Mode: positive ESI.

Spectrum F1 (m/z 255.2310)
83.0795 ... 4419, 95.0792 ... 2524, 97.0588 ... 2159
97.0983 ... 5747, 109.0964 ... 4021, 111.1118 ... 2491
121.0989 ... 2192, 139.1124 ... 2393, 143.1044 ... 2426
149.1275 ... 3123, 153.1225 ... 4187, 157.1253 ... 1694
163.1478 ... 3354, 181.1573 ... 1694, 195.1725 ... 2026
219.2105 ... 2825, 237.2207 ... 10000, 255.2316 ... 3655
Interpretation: The ion is C16H31O2+. Much of the strong signal is not assigned to this ion. Observed at 4.3 min.

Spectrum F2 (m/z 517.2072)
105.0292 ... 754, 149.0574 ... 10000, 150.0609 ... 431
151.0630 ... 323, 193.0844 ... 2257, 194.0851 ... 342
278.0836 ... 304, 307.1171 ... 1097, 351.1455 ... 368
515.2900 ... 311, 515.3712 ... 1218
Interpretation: Tentative composition C27H33O10+. Observed at 4.4 min.
Candidates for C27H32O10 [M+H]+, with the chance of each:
  0.17 O=C(CCCC(=O)OCCOCCOC(=O)c1ccccc1)OCCOCCOC(=O)c1ccccc1 (in silico)
  0.83 something else
Peak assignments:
  307.1171 = C16H19O6+
  193.0844 = C11H13O3+
  149.0574 = C9H9O2+

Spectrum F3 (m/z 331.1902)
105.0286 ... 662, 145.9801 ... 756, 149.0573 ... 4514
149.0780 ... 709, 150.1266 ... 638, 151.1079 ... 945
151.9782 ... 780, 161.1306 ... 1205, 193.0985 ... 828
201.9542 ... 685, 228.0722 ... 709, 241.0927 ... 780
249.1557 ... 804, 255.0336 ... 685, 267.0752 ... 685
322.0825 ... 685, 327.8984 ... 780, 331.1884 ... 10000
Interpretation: Tentative composition C20H27O4+. This scan alone may not settle the call. Observed at 4.4 min.

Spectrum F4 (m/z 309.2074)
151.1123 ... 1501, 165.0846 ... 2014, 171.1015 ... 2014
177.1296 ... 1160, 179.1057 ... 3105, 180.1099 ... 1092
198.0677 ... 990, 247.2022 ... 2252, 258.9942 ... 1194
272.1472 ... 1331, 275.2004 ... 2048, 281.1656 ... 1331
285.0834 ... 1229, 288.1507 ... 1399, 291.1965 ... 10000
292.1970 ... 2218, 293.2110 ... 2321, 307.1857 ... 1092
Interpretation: Tentative composition C18H29O4+. Observed at 4.4 min.
Candidates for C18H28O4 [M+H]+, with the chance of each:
  0.15 C=CCC1OC2OC3(C)CCC4C(C)CCC(C1C)C24OO3
  0.85 something else
Peak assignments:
  291.1965 = C18H27O3+ loss of H2O
  247.2022 = C17H27O+ loss of CH2O3
  179.1057 = C11H15O2+
  171.1015 = C9H15O3+
  151.1123 = C10H15O+

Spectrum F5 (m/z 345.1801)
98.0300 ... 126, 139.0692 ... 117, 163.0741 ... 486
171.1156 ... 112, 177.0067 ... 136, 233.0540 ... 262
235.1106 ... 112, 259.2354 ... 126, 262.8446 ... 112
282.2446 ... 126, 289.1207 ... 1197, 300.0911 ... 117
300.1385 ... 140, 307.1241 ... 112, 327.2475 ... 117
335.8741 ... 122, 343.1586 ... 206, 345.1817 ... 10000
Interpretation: Tentative composition C19H25N2O4+. This scan alone may not settle the call. Observed at 4.4 min.

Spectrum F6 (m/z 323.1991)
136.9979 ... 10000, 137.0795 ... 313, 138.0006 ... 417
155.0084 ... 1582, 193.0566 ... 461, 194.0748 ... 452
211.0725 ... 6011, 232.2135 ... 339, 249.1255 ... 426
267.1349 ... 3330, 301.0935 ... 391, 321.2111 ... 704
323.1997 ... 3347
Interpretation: [M+H]+ of C15H31O5P, probably butyl 3-dibutoxyphosphorylpropanoate, CCCCOC(=O)CCP(=O)(OCCCC)OCCCC. Likely class: Organic phosphonic acids and derivatives. Observed at 4.4 min.
Candidates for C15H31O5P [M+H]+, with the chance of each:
  0.70 butyl 3-dibutoxyphosphorylpropanoate, CCCCOC(=O)CCP(=O)(OCCCC)OCCCC
  0.30 something else
Peak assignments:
  323.1997 = C15H32O5P+ (precursor)
  267.1349 = C11H24O5P+ loss of C4H8
  249.1255 = C11H22O4P+ loss of C4H10O
  211.0725 = C7H16O5P+
  155.0084 = C3H8O5P+
  136.9979 = C3H6O4P+

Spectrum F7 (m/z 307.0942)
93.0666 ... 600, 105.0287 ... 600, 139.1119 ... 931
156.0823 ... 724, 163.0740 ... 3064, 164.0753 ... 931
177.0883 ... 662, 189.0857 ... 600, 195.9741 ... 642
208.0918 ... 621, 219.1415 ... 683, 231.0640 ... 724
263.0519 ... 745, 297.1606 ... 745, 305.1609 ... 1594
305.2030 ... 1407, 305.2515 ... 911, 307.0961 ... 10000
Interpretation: Tentative composition C17H16NaO4+. This scan alone may not settle the call. Observed at 4.4 min.

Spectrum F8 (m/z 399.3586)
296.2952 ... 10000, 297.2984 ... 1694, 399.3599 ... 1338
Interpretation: Likely pendecamaine, CCCCCCCCCCCCCCCC(=O)NCCC[N+](C)(C)CC(=O)[O-] or a close isomer (C23H46N2O3, [M+H]+). Likely class: Carboxylic acids and derivatives. Observed at 4.4 min.
Candidates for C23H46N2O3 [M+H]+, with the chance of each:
  0.80 pendecamaine, CCCCCCCCCCCCCCCC(=O)NCCC[N+](C)(C)CC(=O)[O-]
  0.20 something else
Peak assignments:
  399.3599 = C23H47N2O3+ (precursor)
  296.2952 = C19H38NO+

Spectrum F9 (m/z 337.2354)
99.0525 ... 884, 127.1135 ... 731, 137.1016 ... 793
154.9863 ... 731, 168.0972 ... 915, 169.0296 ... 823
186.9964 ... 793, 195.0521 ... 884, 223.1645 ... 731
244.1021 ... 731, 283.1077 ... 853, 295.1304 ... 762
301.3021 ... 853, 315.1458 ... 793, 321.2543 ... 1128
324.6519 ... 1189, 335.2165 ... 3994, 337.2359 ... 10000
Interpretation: Tentative composition C18H34NaO4+. This scan alone may not settle the call. Observed at 4.5 min.

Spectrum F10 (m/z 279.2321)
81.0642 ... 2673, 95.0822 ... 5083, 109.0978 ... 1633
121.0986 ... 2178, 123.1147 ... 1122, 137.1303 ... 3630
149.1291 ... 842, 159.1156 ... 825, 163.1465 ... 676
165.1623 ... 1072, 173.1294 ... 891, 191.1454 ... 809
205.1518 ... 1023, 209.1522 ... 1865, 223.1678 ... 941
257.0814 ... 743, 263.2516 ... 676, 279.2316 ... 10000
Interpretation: The ion is C18H31O2+. Observed at 4.5 min.

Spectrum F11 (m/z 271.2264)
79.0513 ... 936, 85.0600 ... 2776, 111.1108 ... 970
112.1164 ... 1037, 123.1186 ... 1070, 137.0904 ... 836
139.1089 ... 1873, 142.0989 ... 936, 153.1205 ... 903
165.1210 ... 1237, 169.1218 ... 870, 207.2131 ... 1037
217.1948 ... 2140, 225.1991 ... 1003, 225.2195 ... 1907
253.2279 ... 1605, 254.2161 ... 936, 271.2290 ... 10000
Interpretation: Mass differences fit CH2O2 to 225.2195, 3 H2O to 217.1948. Observed at 4.5 min.

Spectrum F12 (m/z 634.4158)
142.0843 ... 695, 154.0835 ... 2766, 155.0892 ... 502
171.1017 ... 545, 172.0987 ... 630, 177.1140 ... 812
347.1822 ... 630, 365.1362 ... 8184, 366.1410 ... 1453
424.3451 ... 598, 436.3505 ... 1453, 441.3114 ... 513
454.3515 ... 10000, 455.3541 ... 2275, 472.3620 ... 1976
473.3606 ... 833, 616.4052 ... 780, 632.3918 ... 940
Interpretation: Mass differences fit C6H10O5 to 472.3620, C6H12O6 to 454.3515. Observed at 4.5 min.

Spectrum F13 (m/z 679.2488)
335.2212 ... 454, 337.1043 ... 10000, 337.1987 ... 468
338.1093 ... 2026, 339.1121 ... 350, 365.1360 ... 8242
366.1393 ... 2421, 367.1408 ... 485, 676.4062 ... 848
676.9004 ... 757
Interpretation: Tentative composition C38H40NaO10+. Another ion of the same compound would help confirm this. Observed at 4.5 min.

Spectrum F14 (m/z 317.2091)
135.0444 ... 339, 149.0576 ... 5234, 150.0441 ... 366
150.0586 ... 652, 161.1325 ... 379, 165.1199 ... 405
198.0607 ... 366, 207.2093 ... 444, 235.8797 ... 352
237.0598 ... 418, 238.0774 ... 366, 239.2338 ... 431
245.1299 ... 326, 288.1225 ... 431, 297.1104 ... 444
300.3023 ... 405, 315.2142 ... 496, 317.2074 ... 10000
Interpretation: Tentative composition C20H29O3+. This scan alone may not settle the call. Observed at 4.5 min.
Peak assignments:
  317.2074 = C20H29O3+ (precursor)
  161.1325 = C12H17+
  149.0576 = C9H9O2+
  135.0444 = C8H7O2+

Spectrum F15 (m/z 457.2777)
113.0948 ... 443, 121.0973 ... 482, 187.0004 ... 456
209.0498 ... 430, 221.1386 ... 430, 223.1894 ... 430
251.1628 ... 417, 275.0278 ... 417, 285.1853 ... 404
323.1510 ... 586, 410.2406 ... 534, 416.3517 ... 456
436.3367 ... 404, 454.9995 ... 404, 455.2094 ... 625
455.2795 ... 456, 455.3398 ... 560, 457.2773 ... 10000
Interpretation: Tentative composition C22H42NaO8+. Another ion of the same compound would help confirm this. Observed at 4.5 min.

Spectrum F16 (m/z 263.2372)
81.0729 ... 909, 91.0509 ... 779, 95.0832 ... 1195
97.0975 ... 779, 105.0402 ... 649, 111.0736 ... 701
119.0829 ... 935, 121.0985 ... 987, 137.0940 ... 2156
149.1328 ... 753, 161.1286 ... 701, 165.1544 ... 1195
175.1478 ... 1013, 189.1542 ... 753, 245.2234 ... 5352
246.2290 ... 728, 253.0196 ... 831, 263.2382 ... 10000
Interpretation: The ion is C18H31O+. Observed at 4.6 min.

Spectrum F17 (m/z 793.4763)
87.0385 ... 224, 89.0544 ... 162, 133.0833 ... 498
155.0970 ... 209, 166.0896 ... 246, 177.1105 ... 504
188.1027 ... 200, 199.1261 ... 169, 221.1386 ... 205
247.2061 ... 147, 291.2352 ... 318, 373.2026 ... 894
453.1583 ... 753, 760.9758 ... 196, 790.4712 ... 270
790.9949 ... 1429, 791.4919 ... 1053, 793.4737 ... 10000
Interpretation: Tentative composition C36H73O18+. Observed at 4.6 min.

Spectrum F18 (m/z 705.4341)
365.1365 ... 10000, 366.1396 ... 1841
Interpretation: Formula candidates: C43H61O8+ (score 0.19, explains 77%). Observed at 4.6 min.

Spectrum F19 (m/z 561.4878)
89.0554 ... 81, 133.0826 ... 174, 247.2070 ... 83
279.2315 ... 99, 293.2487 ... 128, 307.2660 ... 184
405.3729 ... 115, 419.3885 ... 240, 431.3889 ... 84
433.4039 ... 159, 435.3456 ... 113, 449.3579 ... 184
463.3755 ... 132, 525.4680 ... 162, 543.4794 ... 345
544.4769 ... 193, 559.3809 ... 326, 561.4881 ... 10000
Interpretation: Tentative composition C36H65O4+. Observed at 4.6 min.
Peak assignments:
  561.4881 = C36H65O4+ (precursor)
  543.4794 = C36H63O3+ loss of H2O
  525.4680 = C36H61O2+ loss of 2 H2O
  463.3755 = C29H51O4+ loss of C7H14
  449.3579 = C28H49O4+
  435.3456 = C27H47O4+
  433.4039 = C29H53O2+
  431.3889 = C29H51O2+
  419.3885 = C28H51O2+
  405.3729 = C27H49O2+
  293.2487 = C19H33O2+
  279.2315 = C18H31O2+
  247.2070 = C17H27O+

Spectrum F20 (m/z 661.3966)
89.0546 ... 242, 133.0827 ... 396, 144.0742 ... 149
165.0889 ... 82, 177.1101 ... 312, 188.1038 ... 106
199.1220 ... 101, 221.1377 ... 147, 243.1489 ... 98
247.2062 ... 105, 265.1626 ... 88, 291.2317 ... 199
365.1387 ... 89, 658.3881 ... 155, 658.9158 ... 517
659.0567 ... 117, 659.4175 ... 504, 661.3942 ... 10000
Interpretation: Tentative composition C30H61O15+. Observed at 4.7 min.

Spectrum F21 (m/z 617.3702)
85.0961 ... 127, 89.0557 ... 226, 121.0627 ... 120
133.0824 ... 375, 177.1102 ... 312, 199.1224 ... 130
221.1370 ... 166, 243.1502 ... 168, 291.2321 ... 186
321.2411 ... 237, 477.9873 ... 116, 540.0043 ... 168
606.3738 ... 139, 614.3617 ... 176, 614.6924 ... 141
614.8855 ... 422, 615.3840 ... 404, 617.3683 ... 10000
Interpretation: Tentative composition C28H57O14+. This scan alone may not settle the call. Observed at 4.7 min.

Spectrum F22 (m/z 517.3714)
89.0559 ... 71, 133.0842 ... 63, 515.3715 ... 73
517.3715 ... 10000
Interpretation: Tentative composition C26H54NaO8+. This scan alone may not settle the call. Observed at 4.7 min.

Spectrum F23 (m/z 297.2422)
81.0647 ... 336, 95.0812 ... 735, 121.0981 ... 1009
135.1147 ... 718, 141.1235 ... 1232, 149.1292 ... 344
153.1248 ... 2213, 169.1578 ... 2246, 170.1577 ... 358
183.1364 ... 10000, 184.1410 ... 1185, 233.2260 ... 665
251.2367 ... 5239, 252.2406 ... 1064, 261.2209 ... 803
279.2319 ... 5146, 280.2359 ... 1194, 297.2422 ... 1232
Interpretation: Ion C18H33O3+, likely [M+H]+ of C18H32O3; structure open. Observed at 4.7 min.
Peak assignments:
  297.2422 = C18H33O3+ (precursor)
  279.2319 = C18H31O2+ loss of H2O
  261.2209 = C18H29O+ loss of 2 H2O
  251.2367 = C17H31O+ loss of CH2O2
  233.2260 = C17H29+ loss of CH2O2 + H2O
  183.1364 = C11H19O2+
  169.1578 = C11H21O+
  135.1147 = C10H15+

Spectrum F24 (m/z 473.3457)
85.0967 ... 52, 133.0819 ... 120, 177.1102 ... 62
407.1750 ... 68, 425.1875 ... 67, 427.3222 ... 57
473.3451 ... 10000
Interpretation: Tentative composition C24H50NaO7+. This scan alone may not settle the call. Observed at 4.8 min.

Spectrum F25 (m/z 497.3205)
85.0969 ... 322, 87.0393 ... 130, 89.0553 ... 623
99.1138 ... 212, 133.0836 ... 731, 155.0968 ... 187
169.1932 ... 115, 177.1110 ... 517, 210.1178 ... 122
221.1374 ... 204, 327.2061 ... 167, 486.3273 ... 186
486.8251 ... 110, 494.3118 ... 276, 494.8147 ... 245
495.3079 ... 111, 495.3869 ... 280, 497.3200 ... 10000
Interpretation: By mass alone: 169.1932 C12H25+. Observed at 4.8 min.

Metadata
Source: Homo sapiens
Instrument: maXis
This injection: material: skin; clinical group: healthy
Data set: DrugMetabolism
MassIVE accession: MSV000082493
